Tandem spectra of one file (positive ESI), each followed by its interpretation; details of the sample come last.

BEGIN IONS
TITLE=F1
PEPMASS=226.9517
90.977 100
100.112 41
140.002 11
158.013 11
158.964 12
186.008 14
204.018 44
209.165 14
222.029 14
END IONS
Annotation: Reads as salt cluster ion (C3H3O6Na4+). Estimated probability 0.97. Retention time: 0.6 min.

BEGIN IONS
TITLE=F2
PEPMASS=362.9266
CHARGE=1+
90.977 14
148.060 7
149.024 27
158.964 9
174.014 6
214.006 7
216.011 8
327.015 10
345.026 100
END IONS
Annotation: Reads as salt cluster ion (C5H5O10Na6+). This scan alone may not settle the call. Estimated probability 0.92. Retention time: 0.6 min.

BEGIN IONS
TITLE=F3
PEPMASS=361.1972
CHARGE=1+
84.045 13 C4H6NO+
95.049 41 C6H7O+
109.065 16 C7H9O+
114.055 20 C5H8NO2+
123.080 15 C8H11O+
130.050 20 C5H8NO3+
135.081 24 C9H11O+
142.050 46 C6H8NO3+
151.076 43 C9H11O2+
172.061 6 C7H10NO4+
224.092 19
234.113 24 C13H16NO3+
238.108 22
252.123 18 C13H18NO4+
262.108 6 C14H16NO4+ (loss of C2H13NO3)
280.118 33 C14H18NO5+ (loss of C2H11NO2)
298.129 100 C14H20NO6+ (loss of C2H9NO)
316.139 18 C14H22NO7+ (loss of C2H7N)
END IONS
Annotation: C16H29N2O7+; most likely C16H25NO7 as [M+NH4]+. No structure assigned. Estimated probability 0.83. Retention time: 2.2 min.

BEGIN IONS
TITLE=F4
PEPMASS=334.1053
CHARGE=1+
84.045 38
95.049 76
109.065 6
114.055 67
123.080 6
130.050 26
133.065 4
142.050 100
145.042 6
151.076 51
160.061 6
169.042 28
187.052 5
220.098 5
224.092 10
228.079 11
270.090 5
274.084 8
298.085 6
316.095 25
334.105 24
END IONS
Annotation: Neutral losses: H2O to 316.095. Candidate ion formulas, none certain: C13H21NO7P+, score 0.58; C18H17NNaO4+, score 0.33. If right, neutral C13H20NO7P, [M+H]+. Assuming C13H21NO7P+: fragments: 316.095 C13H19NO6P+, 298.085 C13H17NO5P+, 274.084 C11H17NO5P+, 270.090 C12H17NO4P+, 228.079 C10H15NO3P+, 224.092 C11H14NO4+, 220.098 C12H14NO3+, 187.052 C8H12O3P+, 160.061 C6H10NO4+, 151.076 C9H11O2+, 142.050 C6H8NO3+, 133.065 C9H9O+, 130.050 C5H8NO3+, 123.080 C8H11O+, 114.055 C5H8NO2+, 109.065 C7H9O+, 95.049 C6H7O+, 84.045 C4H6NO+. Retention time: 2.2 min.

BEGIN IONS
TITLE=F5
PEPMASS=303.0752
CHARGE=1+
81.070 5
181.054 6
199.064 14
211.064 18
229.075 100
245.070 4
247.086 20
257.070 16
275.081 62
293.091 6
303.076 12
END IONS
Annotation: Neutral losses: CO to 275.081, CH2O2 to 257.070, C2H2O3 to 229.075. Retention time: 2.7 min.

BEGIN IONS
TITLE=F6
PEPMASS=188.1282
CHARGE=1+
79.054 9 C6H7+
83.086 10 C6H11+
93.070 6 C7H9+ (loss of C2H9NO3)
97.101 26 C7H13+ (loss of C2H5NO3)
107.086 35 C8H11+ (loss of CH7NO3)
124.112 14 C8H14N+ (loss of CH2O2 + H2O)
125.096 39 C8H13O+ (loss of CH5NO2)
135.081 26 C9H11O+ (loss of 2 H2O + NH3)
142.123 20 C8H16NO+ (loss of CH2O2)
152.107 17 C9H14NO+ (loss of 2 H2O)
153.091 24 C9H13O2+ (loss of H2O + NH3)
170.118 100 C9H16NO2+ (loss of H2O)
171.102 6 C9H15O3+ (loss of NH3)
END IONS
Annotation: [M+H]+ of C9H17NO3; best candidate, uncertain: 9-amino-9-oxononanoic acid, NC(=O)CCCCCCCC(=O)O. Likely class: Fatty Acyls. Estimated probability 0.53. Retention time: 4.0 min.
Ranked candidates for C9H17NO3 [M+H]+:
9-amino-9-oxononanoic acid, NC(=O)CCCCCCCC(=O)O (0.53)
8-amino-7-oxononanoic acid, CC(N)C(=O)CCCCCC(=O)O (0.07)
8-amino-2-methyl-8-oxooctanoic acid, CC(CCCCCC(N)=O)C(=O)O (0.05)
something else (0.35)

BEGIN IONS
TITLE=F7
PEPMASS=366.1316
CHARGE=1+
84.045 6 C4H6NO+
93.070 5 C7H9+
124.007 11
130.050 4 C5H8NO3+
140.002 6
142.018 54 C8H7K+•
158.013 4
160.029 23 C8H9KO+•
186.008 7
200.023 9
204.019 6
218.034 87 C10H11KO3+•
236.045 27 C10H13KO4+•
348.120 100
END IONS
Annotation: C16H25KNO6+; most likely C16H25NO6 as [M+K]+. No structure assigned. This ion alone may not settle the call. Estimated probability 0.73. Retention time: 4.1 min.

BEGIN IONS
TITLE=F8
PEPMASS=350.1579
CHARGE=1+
84.045 17 C4H6NO+
93.070 8 C7H9+
97.065 5 C6H9O+
109.064 5 C7H9O+
109.101 5 C8H13+
113.060 7 C6H9O2+
114.055 23 C5H8NO2+
119.086 11 C9H11+
121.101 6
123.081 5 C8H11O+
130.050 9 C5H8NO3+
135.081 5 C9H11O+
137.096 6
140.849 4
142.050 30 C6H8NO3+
147.080 92 C10H11O+
149.096 4 C10H13O+
165.092 7
185.054 4
276.123 10 C15H18NO4+ (loss of CH7NaO2)
314.097 12
318.132 64 C15H21NNaO5+ (loss of CH4O)
332.108 12
350.158 100 precursor
END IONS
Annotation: C16H25NNaO6+; most likely C16H25NO6 as [M+Na]+. No structure assigned. This ion alone may not settle the call. Estimated probability 0.78. Retention time: 4.9 min.

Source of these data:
Acquired on: Q Exactive
Study design: Cultures of the diatom Pseudo-nitzschia cuspidata treated with jasmonic acid were analysed by LC-MS on a Q Exactive, alongside domoic acid and related standards, blanks and QC runs.
Sample metadata: run type: standard; method: Q Exactive; material: 7'-COOH-L-NGG
Study: 220420 PcuspJA EnvMetabOrbi
